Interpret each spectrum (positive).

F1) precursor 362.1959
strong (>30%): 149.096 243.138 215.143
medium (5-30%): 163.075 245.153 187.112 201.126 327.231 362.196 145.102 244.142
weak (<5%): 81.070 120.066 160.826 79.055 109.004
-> Tentative composition C20H28NO5+. Confidence 0.76. tR 3.8 min.
Assigned peaks: 81.070 C6H9+ | 120.066 C4H10NO3+ | 145.102 C11H13+ | 149.096 C10H13O+ | 163.075 C10H11O2+ | 187.112 C13H15O+ | 215.143 C15H19O+ | 243.138 C16H19O2+ | 245.153 C16H21O2+ | 362.196 C20H28NO5+ precursor

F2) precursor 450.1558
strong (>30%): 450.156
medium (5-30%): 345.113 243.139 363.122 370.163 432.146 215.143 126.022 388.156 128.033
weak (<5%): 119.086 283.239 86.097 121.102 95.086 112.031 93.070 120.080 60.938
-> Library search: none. Formula: undetermined. Precursor loses H2O to 432.146. Low-mass fragments fit 120.080 C8H10N+, 119.086 C9H11+, 95.086 C7H11+, 93.070 C7H9+, 86.097 C5H12N+. tR 3.7 min.

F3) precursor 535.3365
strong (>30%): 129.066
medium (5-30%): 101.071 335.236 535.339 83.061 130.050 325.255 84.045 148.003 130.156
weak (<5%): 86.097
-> Tentative composition C29H47N2O7+. Confidence 0.86. tR 3.9 min.
Assigned peaks: 83.061 C4H7N2+ | 84.045 C4H6NO+ | 86.097 C5H12N+ | 101.071 C4H9N2O+ | 129.066 C5H9N2O2+ | 130.050 C5H8NO3+ | 535.339 C29H47N2O7+ precursor

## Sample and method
Organism or sample type: Rattus norvegicus
Mass spectrometer: Q Exactive
This injection: time: time point 3; extract: methanol-water methanol-water (1:1); sleep: sleep deprivation; strain: Sprague Dawley; latitude and longitude as deposited: 42.06 N, 87.67 W; treatment: prebiotic diet (GOS and polydextrose); method: C18 reverse phase, positive mode, Q Exactive; material: feces
Title: ONR Primary - Stool and Plasma
